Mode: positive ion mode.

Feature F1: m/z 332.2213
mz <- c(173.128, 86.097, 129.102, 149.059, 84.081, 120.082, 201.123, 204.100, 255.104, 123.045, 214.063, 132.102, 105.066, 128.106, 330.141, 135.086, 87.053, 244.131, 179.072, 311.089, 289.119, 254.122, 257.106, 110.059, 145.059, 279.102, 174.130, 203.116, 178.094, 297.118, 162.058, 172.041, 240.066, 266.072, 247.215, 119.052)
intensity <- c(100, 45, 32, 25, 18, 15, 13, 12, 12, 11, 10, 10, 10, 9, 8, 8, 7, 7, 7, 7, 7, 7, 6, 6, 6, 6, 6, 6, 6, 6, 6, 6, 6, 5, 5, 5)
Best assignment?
Likely formula C15H29N3O5 ([M+H]+, ion C15H30N3O5+). A better scan would help confirm this. (p = 0.85). Retention time: 3.0 min.
Assigned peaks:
m/z 84.081 C5H10N+
m/z 86.097 C5H12N+
m/z 105.066 C3H9N2O2+
m/z 110.059 C6H8NO+
m/z 123.045 C7H7O2+
m/z 128.106 C7H14NO+
m/z 129.102 C6H13N2O+
m/z 132.102 C6H14NO2+
m/z 145.059 C5H9N2O3+
m/z 149.059 C9H9O2+
m/z 173.128 C8H17N2O2+
m/z 201.123 C9H17N2O3+
m/z 203.116 C12H15N2O+
m/z 204.100 C12H14NO2+
m/z 244.131 C10H18N3O4+ loss of C5H12O
Possible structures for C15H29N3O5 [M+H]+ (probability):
Ser-Ile-Ile, CCC(C)C(NC(=O)C(NC(=O)C(N)CO)C(C)CC)C(=O)O (13%)
Ser-Ile-Leu, CCC(C)C(NC(=O)C(N)CO)C(=O)NC(CC(C)C)C(=O)O (8%)
Ser-Leu-Leu, CC(C)CC(NC(=O)C(CC(C)C)NC(=O)C(N)CO)C(=O)O (3%)
Ser-Leu-Ile, CCC(C)C(NC(=O)C(CC(C)C)NC(=O)C(N)CO)C(=O)O (3%)
something else (73%)

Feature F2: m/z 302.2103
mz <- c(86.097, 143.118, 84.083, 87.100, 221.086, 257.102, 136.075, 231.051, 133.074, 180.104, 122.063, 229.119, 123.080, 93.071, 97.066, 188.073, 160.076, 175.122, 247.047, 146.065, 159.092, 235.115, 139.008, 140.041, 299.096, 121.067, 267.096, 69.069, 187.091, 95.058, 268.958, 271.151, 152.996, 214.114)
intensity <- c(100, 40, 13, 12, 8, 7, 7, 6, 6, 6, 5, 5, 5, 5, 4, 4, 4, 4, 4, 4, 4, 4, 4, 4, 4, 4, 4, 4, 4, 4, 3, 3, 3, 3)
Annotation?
Likely formula C14H27N3O4 ([M+H]+, ion C14H28N3O4+). A better scan would help confirm this. (p = 0.87). Retention time: 3.0 min.
Assigned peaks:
m/z 86.097 C5H12N+
m/z 93.071 C7H9+
m/z 97.066 C6H9O+
m/z 123.080 C8H11O+
m/z 133.074 C8H9N2+
m/z 136.075 C8H10NO+
m/z 143.118 C7H15N2O+
m/z 160.076 C10H10NO+
m/z 175.122 C11H15N2+
m/z 229.119 C10H17N2O4+ loss of C4H11N

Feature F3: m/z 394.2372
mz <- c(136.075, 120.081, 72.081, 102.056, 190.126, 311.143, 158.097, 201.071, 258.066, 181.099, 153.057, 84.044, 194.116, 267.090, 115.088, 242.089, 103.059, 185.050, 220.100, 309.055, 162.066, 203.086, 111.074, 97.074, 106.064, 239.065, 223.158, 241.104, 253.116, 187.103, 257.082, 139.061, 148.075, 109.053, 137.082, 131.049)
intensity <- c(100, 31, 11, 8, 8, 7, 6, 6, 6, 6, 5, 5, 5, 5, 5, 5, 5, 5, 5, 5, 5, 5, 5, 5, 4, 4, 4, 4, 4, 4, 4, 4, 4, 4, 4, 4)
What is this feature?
Likely formula C20H31N3O5 ([M+H]+, ion C20H32N3O5+). A better scan would help confirm this. (p = 0.71). Retention time: 3.1 min.
Assigned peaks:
m/z 72.081 C4H10N+
m/z 84.044 C4H6NO+
m/z 97.074 C5H9N2+
m/z 102.056 C4H8NO2+
m/z 106.064 C7H8N+
m/z 120.081 C8H10N+
m/z 136.075 C8H10NO+
m/z 139.061 C4H11O5+
m/z 148.075 C9H10NO+
m/z 158.097 C11H12N+
m/z 162.066 C8H8N3O+
m/z 181.099 C14H13+
m/z 194.116 C11H16NO2+
m/z 201.071 C16H9+
m/z 203.086 C16H11+
m/z 239.065 C10H11N2O5+
m/z 241.104 C12H17O5+
m/z 253.116 C12H17N2O4+
Possible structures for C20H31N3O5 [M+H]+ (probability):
Tyr-Val-Ile, CCC(C)C(NC(=O)C(NC(=O)C(N)Cc1ccc(O)cc1)C(C)C)C(=O)O (12%)
Tyr-Val-Leu, CC(C)CC(NC(=O)C(NC(=O)C(N)Cc1ccc(O)cc1)C(C)C)C(=O)O (7%)
Tyr-Ile-Val, CCC(C)C(NC(=O)C(N)Cc1ccc(O)cc1)C(=O)NC(C(=O)O)C(C)C (7%)
Tyr-Leu-Val, CC(C)CC(NC(=O)C(N)Cc1ccc(O)cc1)C(=O)NC(C(=O)O)C(C)C (7%)
Leu-Tyr-Val, CC(C)CC(N)C(=O)NC(Cc1ccc(O)cc1)C(=O)NC(C(=O)O)C(C)C (3%)
something else (64%)

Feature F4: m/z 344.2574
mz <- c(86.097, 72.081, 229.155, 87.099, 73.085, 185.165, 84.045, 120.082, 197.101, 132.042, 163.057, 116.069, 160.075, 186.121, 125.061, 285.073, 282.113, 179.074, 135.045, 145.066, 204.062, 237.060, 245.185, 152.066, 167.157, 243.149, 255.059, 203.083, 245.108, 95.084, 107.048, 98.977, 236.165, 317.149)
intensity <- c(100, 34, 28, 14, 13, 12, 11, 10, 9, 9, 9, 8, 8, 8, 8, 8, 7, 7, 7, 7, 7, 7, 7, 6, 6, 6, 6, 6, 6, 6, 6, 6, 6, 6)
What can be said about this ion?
Tentatively Leu-Ile-Val, CCC(C)C(NC(=O)C(N)CC(C)C)C(=O)NC(C(=O)O)C(C)C or a related isomer (C17H33N3O4, [M+H]+). A better scan would help confirm this. (p = 0.51). Retention time: 3.2 min.
Assigned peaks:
m/z 72.081 C4H10N+
m/z 84.045 C4H6NO+
m/z 86.097 C5H12N+
m/z 95.084 C7H11+
m/z 107.048 C7H7O+
m/z 116.069 C5H10NO2+
m/z 132.042 C8H6NO+
m/z 135.045 C8H7O2+
m/z 152.066 C3H10N3O4+
m/z 160.075 C10H10NO+
m/z 185.165 C10H21N2O+
m/z 186.121 C8H16N3O2+
m/z 236.165 C14H22NO2+
m/z 245.185 C12H25N2O3+ loss of C5H9NO
Possible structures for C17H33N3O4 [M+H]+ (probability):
Ile-Ile-Val, CCC(C)C(N)C(=O)NC(C(=O)NC(C(=O)O)C(C)C)C(C)CC (6%)
Leu-Ile-Val, CCC(C)C(NC(=O)C(N)CC(C)C)C(=O)NC(C(=O)O)C(C)C (5%)
Ile-Leu-Val, CCC(C)C(N)C(=O)NC(CC(C)C)C(=O)NC(C(=O)O)C(C)C (5%)
Leu-Leu-Val, CC(C)CC(N)C(=O)NC(CC(C)C)C(=O)NC(C(=O)O)C(C)C (3%)
something else (81%)

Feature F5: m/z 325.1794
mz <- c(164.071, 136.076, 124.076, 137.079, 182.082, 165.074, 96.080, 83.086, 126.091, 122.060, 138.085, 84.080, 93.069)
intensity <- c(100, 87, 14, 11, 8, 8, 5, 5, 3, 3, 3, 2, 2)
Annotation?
Best ion formula, uncertain: C16H25N2O5+. The call may need more than this one scan. (p = 0.52). Retention time: 3.2 min.
Assigned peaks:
m/z 83.086 C6H11+
m/z 96.080 C6H10N+
m/z 124.076 C7H10NO+
m/z 136.076 C8H10NO+
m/z 164.071 C9H10NO2+
m/z 182.082 C9H12NO3+

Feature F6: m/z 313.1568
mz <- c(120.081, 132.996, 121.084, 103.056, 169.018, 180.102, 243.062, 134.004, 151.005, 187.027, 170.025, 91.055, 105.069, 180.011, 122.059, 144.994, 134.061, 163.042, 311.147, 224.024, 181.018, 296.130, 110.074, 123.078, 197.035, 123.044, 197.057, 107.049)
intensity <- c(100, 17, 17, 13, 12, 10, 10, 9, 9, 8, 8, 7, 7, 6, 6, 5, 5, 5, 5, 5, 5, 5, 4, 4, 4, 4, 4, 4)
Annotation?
Likely formula C18H20N2O3 ([M+H]+, ion C18H21N2O3+). Class: Carboxylic acids and derivatives. (p = 0.84). Retention time: 3.2 min.
Assigned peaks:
m/z 91.055 C7H7+
m/z 105.069 C8H9+
m/z 120.081 C8H10N+
m/z 122.059 C7H8NO+
m/z 123.044 C7H7O2+
m/z 134.061 C8H8NO+
m/z 180.102 C10H14NO2+
m/z 197.057 C13H9O2+
m/z 296.130 C18H18NO3+ loss of NH3
Possible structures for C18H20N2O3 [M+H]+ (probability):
Phe-Phe, NC(Cc1ccccc1)C(=O)NC(Cc1ccccc1)C(=O)O (28%)
something else (72%)

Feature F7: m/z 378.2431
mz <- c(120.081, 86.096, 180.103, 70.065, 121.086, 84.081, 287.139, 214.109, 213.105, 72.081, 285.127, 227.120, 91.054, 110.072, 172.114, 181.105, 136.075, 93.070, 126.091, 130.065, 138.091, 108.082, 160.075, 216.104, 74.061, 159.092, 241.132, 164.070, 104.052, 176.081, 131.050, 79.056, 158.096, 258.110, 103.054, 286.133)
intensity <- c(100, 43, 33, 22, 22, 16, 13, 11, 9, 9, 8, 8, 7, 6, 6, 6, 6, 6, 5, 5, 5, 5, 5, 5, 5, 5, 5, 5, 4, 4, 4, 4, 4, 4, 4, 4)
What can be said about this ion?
Tentatively Val-Ile-Phe, CCC(C)C(NC(=O)C(N)C(C)C)C(=O)NC(Cc1ccccc1)C(=O)O or a related isomer (C20H31N3O4, [M+H]+). A better scan would help confirm this. (p = 0.52). Retention time: 3.4 min.
Assigned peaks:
m/z 70.065 C4H8N+
m/z 72.081 C4H10N+
m/z 74.061 C3H8NO+
m/z 79.056 C6H7+
m/z 84.081 C5H10N+
m/z 86.096 C5H12N+
m/z 91.054 C7H7+
m/z 93.070 C7H9+
m/z 108.082 C7H10N+
m/z 110.072 C5H8N3+
m/z 120.081 C8H10N+
m/z 126.091 C7H12NO+
m/z 130.065 C9H8N+
m/z 131.050 C9H7O+
m/z 136.075 C8H10NO+
m/z 138.091 C8H12NO+
m/z 159.092 C10H11N2+
m/z 160.075 C10H10NO+
m/z 164.070 C9H10NO2+
m/z 176.081 C9H10N3O+
m/z 180.103 C10H14NO2+
Possible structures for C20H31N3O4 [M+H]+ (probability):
Val-Leu-Phe, CC(C)CC(NC(=O)C(N)C(C)C)C(=O)NC(Cc1ccccc1)C(=O)O (15%)
Val-Ile-Phe, CCC(C)C(NC(=O)C(N)C(C)C)C(=O)NC(Cc1ccccc1)C(=O)O (6%)
something else (79%)

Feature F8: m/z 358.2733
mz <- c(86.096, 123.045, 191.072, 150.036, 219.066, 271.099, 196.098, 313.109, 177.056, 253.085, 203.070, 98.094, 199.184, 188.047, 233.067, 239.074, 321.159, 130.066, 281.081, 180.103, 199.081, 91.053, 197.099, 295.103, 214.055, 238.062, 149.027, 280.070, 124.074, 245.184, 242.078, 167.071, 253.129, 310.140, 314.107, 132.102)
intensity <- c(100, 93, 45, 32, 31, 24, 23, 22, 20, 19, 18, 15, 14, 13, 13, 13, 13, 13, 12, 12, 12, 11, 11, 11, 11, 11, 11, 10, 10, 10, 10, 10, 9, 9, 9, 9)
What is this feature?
Composition C18H36N3O4+; not identified further. A better scan would help confirm this. Retention time: 3.5 min.

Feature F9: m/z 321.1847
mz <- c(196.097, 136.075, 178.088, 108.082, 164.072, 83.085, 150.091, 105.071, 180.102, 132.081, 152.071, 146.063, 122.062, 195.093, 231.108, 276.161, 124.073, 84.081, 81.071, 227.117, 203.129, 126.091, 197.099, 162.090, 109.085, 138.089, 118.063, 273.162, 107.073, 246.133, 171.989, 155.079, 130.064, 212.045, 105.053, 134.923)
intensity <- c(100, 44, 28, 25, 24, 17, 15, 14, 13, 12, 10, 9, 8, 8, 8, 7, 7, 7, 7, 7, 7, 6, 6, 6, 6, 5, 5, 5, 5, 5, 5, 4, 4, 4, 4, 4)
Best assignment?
Best ion formula, uncertain: C17H25N2O4+. The call may need more than this one scan. (p = 0.53). Retention time: 3.5 min.
Assigned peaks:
m/z 81.071 C6H9+
m/z 83.085 C6H11+
m/z 84.081 C5H10N+
m/z 105.053 C4H9O3+
m/z 105.071 C8H9+
m/z 118.063 C8H8N+
m/z 126.091 C7H12NO+
m/z 130.064 C9H8N+
m/z 132.081 C9H10N+
m/z 136.075 C8H10NO+
m/z 138.089 C8H12NO+
m/z 150.091 C9H12NO+
m/z 152.071 C8H10NO2+
m/z 155.079 C7H11N2O2+
m/z 162.090 C10H12NO+
m/z 180.102 C10H14NO2+
m/z 196.097 C10H14NO3+
m/z 227.117 C14H15N2O+ loss of C3H10O3
m/z 276.161 C16H22NO3+ loss of CH3NO

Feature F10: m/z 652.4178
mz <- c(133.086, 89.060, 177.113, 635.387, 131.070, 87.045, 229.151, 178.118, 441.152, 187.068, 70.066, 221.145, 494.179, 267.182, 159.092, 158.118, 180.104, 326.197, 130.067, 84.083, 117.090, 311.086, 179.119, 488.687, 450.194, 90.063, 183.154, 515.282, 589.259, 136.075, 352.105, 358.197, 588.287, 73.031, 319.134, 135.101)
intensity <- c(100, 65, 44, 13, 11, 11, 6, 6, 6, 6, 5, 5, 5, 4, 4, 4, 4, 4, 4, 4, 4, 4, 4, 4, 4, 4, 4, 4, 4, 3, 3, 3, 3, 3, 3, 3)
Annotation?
[M+NH4]+ of C28H58O15; best candidate, uncertain: HO-PEG14-OH, OCCOCCOCCOCCOCCOCCOCCOCCOCCOCCOCCOCCOCCOCCO. (p = 0.58). Retention time: 3.5 min.
Assigned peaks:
m/z 87.045 C4H7O2+
m/z 89.060 C4H9O2+
m/z 117.090 C6H13O2+
m/z 131.070 C6H11O3+
m/z 133.086 C6H13O3+
m/z 158.118 C8H16NO2+
m/z 177.113 C8H17O4+
m/z 326.197 C17H28NO5+
m/z 635.387 C28H59O15+ loss of NH3
Possible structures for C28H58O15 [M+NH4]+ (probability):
HO-PEG14-OH, OCCOCCOCCOCCOCCOCCOCCOCCOCCOCCOCCOCCOCCOCCO (58%)
something else (42%)

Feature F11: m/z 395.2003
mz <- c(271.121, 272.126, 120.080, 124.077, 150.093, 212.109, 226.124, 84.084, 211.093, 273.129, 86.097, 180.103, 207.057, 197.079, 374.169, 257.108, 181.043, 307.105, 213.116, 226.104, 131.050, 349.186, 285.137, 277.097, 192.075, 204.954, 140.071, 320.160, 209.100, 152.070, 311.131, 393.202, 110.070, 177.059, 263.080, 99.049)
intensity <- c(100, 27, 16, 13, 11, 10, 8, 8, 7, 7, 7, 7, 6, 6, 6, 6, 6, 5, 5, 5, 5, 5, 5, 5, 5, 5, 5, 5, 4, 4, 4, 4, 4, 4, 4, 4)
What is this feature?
Best ion formula, uncertain: C23H27N2O4+. A better scan would help confirm this. (p = 0.78). Retention time: 3.5 min.
Assigned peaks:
m/z 86.097 C5H12N+
m/z 120.080 C8H10N+
m/z 131.050 C9H7O+
m/z 140.071 C7H10NO2+
m/z 152.070 C8H10NO2+
m/z 180.103 C10H14NO2+
m/z 197.079 C10H13O4+
m/z 226.104 C11H16NO4+
m/z 226.124 C15H16NO+
m/z 263.080 C16H11N2O2+
m/z 285.137 C20H17N2+
m/z 307.105 C18H15N2O3+ loss of C5H12O
m/z 320.160 C21H22NO2+ loss of C2H5NO2
m/z 349.186 C22H25N2O2+ loss of CH2O2

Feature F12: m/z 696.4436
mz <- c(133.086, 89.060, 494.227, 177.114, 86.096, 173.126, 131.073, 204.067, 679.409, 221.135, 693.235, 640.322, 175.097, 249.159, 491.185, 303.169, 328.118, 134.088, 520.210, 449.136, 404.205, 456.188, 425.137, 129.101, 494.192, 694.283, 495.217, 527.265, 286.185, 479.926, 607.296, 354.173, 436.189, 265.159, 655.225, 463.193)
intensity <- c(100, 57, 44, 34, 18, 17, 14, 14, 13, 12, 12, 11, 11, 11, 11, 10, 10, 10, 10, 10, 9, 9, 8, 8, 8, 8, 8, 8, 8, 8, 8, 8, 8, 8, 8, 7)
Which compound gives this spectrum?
Best ion formula, uncertain: C30H66NO16+. (p = 0.76). Retention time: 3.6 min.
Assigned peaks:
m/z 89.060 C4H9O2+
m/z 133.086 C6H13O3+
m/z 175.097 C8H15O4+
m/z 204.067 C11H10NO3+
m/z 221.135 C10H21O5+
m/z 265.159 C19H21O+
m/z 328.118 C18H18NO5+
m/z 354.173 C14H28NO9+
m/z 679.409 C30H63O16+ loss of NH3

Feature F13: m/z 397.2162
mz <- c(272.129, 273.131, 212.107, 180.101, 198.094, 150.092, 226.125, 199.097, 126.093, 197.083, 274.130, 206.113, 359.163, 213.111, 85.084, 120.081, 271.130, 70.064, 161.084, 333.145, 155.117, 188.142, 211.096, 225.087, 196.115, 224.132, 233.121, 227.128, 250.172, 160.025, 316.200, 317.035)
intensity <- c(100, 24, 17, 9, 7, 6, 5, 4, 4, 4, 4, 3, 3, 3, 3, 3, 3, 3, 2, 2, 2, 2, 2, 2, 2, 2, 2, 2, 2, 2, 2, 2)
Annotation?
Best ion formula, uncertain: C23H29N2O4+. (p = 0.69). Retention time: 3.6 min.
Assigned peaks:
m/z 150.092 C9H12NO+
m/z 180.101 C10H14NO2+
m/z 199.097 C10H15O4+
m/z 212.107 C14H14NO+
m/z 272.129 C16H18NO3+

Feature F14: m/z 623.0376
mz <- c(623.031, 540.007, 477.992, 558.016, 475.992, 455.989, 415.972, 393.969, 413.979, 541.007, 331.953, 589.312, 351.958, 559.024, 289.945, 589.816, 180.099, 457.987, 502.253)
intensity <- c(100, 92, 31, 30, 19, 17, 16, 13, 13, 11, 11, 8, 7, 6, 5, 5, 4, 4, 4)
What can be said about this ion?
Likely inorganic or metal-containing ion. A better scan would help confirm this. (p = 0.78). Retention time: 3.7 min.

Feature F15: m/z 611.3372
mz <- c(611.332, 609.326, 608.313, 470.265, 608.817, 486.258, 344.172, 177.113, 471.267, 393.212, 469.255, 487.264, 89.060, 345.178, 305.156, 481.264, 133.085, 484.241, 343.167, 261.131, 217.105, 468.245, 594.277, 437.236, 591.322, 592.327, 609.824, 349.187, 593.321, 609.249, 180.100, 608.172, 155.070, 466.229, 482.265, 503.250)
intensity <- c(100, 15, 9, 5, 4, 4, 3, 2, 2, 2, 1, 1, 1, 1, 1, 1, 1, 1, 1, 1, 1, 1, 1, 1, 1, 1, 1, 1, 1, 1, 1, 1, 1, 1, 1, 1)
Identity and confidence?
Best ion formula, uncertain: C33H45N4O7+. The selected precursor is its M+2 isotope peak. (p = 0.56). Retention time: 3.8 min.

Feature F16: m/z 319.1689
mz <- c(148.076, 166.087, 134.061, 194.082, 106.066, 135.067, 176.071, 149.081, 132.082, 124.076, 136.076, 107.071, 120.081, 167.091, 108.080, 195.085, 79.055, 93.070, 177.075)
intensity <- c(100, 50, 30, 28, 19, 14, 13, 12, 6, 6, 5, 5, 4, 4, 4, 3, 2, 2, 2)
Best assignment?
Likely formula C17H22N2O4 ([M+H]+, ion C17H23N2O4+). (p = 0.88). Retention time: 3.8 min.
Assigned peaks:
m/z 106.066 C7H8N+
m/z 120.081 C8H10N+
m/z 124.076 C7H10NO+
m/z 132.082 C9H10N+
m/z 134.061 C8H8NO+
m/z 136.076 C8H10NO+
m/z 148.076 C9H10NO+
m/z 166.087 C9H12NO2+
m/z 176.071 C10H10NO2+
m/z 194.082 C10H12NO3+

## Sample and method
Species: Homo sapiens
MS platform: maXis
Preparation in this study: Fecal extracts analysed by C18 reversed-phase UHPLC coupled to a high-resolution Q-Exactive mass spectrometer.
Material: feces
Clinical group: Crohn's disease
Dataset: IBD Severity Part 2 Human Samples
